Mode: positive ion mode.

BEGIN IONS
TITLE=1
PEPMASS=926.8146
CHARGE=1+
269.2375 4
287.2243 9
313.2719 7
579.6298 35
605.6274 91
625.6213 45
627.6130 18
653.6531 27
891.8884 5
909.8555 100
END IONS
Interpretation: Ion formula C59H108NO6+; adduct and structure open. This scan alone may not settle the call. RT = 4271 s

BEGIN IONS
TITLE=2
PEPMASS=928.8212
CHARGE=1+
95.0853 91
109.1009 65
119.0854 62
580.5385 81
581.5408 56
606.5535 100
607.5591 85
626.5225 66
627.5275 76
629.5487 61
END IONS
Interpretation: Ion formula C59H108NO6+; adduct and structure open. Class: Glycerolipids. What was isolated is the M+2 isotope of that ion. (p = 0.96). RT = 4271 s

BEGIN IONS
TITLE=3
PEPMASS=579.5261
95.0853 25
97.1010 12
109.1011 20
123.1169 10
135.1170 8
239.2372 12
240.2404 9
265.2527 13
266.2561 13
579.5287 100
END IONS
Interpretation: Fragments with one fitting formula: 135.1170 C10H15+, 123.1169 C9H15+, 109.1011 C8H13+, 97.1010 C7H13+, 95.0853 C7H11+. RT = 4275 s

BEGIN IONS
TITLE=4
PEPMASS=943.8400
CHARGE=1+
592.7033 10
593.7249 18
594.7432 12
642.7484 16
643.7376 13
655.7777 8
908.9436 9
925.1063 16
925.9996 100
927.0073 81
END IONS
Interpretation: Best ion formula, uncertain: C59H111N2O6+. This ion alone may not settle the call. Some main peaks are unassigned, so the spectrum may be mixed. RT = 4276 s

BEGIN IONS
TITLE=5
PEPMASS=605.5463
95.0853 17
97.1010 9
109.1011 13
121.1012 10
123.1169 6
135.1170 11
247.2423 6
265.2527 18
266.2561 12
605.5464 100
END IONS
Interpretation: Fragments with one fitting formula: 135.1170 C10H15+, 123.1169 C9H15+, 121.1012 C9H13+, 109.1011 C8H13+, 97.1010 C7H13+, 95.0853 C7H11+. RT = 4276 s

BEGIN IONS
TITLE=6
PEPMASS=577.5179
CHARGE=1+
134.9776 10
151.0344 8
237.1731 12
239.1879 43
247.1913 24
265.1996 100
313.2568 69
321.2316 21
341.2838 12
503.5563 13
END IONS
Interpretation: Ion formula C37H69O4+; adduct and structure open. This scan alone may not settle the call. RT = 4284 s

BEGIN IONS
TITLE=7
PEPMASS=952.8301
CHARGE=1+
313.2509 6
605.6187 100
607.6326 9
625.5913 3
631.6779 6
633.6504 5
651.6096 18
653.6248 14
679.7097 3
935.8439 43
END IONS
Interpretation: Ion formula C61H110NO6+; adduct and structure open. This scan alone may not settle the call. RT = 4288 s

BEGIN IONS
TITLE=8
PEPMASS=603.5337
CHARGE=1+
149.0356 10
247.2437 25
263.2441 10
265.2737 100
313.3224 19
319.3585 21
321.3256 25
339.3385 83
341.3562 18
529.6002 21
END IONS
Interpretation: Best ion formula, uncertain: C39H71O4+. RT = 4288 s

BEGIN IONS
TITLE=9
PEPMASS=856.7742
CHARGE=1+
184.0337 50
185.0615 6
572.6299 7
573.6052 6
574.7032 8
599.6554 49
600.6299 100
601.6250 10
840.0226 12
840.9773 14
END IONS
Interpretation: Best ion formula, uncertain: C55H102NO5+. This scan alone may not settle the call. RT = 4289 s

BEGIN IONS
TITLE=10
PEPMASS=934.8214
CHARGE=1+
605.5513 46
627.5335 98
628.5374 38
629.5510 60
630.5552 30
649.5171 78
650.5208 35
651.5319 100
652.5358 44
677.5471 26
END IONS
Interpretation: Best ion formula, uncertain: C61H108NO5+. RT = 4289 s.
Annotated peaks: m/z 605.5513 C39H73O4+; m/z 627.5335 C41H71O4+; m/z 629.5510 C41H73O4+; m/z 649.5171 C43H69O4+; m/z 651.5319 C43H71O4+

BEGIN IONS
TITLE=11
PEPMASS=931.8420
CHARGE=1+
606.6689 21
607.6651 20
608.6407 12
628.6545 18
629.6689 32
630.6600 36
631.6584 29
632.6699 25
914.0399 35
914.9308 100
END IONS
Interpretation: Best ion formula, uncertain: C58H111N2O6+. This ion alone may not settle the call. RT = 4293 s

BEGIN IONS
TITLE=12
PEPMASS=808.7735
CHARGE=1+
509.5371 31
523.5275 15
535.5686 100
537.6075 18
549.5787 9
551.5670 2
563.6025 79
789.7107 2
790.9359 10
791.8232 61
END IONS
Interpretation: Best ion formula, uncertain: C51H102NO5+. This scan alone may not settle the call. RT = 4297 s

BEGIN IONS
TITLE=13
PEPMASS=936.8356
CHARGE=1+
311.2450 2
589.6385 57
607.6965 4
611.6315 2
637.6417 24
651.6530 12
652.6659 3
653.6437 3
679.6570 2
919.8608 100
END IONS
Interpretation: Best ion formula, uncertain: C61H110NO5+. This scan alone may not settle the call. RT = 4299 s

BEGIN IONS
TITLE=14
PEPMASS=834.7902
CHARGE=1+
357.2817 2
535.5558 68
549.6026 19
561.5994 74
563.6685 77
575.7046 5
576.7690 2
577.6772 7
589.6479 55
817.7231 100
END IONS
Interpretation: Best ion formula, uncertain: C53H104NO5+. RT = 4300 s

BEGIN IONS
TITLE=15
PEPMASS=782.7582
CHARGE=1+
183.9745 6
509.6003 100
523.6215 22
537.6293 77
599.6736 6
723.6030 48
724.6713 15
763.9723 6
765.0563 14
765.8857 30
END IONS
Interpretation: Best ion formula, uncertain: C49H100NO5+. This scan alone may not settle the call. RT = 4301 s

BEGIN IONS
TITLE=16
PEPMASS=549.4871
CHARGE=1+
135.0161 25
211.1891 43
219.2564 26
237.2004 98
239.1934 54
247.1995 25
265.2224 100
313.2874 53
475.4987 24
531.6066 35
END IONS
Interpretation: Ion formula C35H65O4+; adduct and structure open. This scan alone may not settle the call. RT = 4301 s

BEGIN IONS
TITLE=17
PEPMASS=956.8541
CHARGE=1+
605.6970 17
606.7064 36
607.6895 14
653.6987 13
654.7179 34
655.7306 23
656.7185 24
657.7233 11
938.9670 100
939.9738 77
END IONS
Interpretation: Best ion formula, uncertain: C61H112NO6+. What was isolated is the M+2 isotope of that ion. RT = 4302 s

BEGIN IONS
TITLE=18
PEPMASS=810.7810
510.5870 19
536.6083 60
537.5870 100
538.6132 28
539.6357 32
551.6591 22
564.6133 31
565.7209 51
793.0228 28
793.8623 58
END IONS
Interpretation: Best ion formula, uncertain: C51H102NO5+. What was isolated is the M+2 isotope of that ion. RT = 4305 s

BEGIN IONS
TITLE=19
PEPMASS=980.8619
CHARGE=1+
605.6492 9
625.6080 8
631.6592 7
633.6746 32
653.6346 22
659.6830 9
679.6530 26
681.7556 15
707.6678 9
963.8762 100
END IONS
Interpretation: Best ion formula, uncertain: C63H114NO6+. Some main peaks are unassigned, so the spectrum may be mixed. RT = 4306 s

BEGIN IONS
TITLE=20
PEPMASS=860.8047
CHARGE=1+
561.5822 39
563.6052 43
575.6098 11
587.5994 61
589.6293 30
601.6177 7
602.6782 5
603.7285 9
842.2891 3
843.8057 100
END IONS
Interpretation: Best ion formula, uncertain: C55H106NO5+. (p = 0.75). RT = 4307 s.
Annotated peaks: m/z 589.6293 C41H81O+; m/z 843.8057 C55H105NO4+•

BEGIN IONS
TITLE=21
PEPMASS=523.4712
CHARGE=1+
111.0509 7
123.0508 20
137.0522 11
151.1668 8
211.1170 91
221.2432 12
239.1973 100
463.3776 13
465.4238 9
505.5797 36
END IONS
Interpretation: Ion formula C33H63O4+; adduct and structure open. This scan alone may not settle the call. RT = 4307 s

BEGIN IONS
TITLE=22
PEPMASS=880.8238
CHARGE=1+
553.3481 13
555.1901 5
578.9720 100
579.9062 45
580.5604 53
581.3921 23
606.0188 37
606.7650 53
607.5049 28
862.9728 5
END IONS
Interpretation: Best ion formula, uncertain: C55H108NO6+. What was isolated is the M+2 isotope of that ion. RT = 4308 s

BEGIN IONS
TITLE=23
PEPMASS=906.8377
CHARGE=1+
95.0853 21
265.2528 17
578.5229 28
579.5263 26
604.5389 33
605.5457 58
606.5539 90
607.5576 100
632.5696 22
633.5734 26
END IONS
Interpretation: Ion formula C57H110NO6+; adduct and structure open. What was isolated is the M+2 isotope of that ion. RT = 4309 s

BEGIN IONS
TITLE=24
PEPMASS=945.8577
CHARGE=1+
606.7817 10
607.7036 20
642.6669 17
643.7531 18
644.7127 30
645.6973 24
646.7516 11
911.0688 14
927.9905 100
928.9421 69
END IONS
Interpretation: Best ion formula, uncertain: C59H113N2O6+. This ion alone may not settle the call. RT = 4310 s

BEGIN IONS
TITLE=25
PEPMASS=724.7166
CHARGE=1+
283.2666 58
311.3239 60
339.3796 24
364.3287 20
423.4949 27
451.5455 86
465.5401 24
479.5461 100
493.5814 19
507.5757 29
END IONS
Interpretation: Best ion formula, uncertain: C46H94NO4+. RT = 4311 s

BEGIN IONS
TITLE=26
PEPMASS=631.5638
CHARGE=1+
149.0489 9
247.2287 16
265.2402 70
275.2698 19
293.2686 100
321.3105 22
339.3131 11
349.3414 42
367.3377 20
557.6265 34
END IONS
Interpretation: Best ion formula, uncertain: C41H75O4+. This scan alone may not settle the call. RT = 4312 s

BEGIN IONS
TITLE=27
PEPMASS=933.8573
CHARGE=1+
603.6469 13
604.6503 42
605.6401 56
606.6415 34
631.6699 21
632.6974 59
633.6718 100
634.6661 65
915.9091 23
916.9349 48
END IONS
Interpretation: Best ion formula, uncertain: C58H113N2O6+. This scan alone may not settle the call. RT = 4317 s

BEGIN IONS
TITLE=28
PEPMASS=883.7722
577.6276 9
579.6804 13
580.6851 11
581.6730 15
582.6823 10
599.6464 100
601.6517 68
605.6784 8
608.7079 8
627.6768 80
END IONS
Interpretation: Likely formula C55H104O6 ([M+Na]+, ion C55H104NaO6+). This scan alone may not settle the call. (p = 0.92). RT = 4319 s.
Annotated peaks: m/z 577.6276 C40H81O+

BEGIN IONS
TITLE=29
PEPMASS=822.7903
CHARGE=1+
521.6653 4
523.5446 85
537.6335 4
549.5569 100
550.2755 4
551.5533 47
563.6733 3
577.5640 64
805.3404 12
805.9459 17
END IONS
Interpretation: Ion formula C52H104NO5+; adduct and structure open. This scan alone may not settle the call. RT = 4324 s

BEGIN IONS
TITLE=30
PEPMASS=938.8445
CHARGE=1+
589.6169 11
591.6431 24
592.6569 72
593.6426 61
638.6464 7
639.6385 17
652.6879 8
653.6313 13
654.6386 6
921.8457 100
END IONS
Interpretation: Best ion formula, uncertain: C61H110NO5+. What was isolated is the M+2 isotope of that ion. RT = 4325 s

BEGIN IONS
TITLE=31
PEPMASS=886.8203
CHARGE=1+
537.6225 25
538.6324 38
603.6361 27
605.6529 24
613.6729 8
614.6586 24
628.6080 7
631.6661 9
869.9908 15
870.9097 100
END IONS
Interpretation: Best ion formula, uncertain: C57H108NO5+. This scan alone may not settle the call. RT = 4325 s

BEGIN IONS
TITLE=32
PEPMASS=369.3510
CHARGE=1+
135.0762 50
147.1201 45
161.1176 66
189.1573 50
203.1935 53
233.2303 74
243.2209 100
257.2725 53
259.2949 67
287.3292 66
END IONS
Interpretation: Best ion formula, uncertain: C27H45+. This scan alone may not settle the call. Some main peaks are unassigned, so the spectrum may be mixed. RT = 4326 s

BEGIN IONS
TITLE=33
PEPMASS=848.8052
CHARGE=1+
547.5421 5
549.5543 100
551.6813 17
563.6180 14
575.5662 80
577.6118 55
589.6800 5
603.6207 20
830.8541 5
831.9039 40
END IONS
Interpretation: Best ion formula, uncertain: C54H106NO5+. This scan alone may not settle the call. RT = 4327 s

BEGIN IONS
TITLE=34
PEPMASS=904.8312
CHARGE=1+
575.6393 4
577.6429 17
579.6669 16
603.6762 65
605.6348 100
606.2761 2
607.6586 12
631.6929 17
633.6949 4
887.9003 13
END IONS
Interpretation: Best ion formula, uncertain: C57H110NO6+. RT = 4328 s

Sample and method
Species: Homo sapiens
Instrument: LTQ Orbitrap Velos
Material: Calu-3 2B4 cells
Method: lipidomics, positive mode
Treatment: MERS-CoV expressing RFP infection
Time: 3 hours
Title: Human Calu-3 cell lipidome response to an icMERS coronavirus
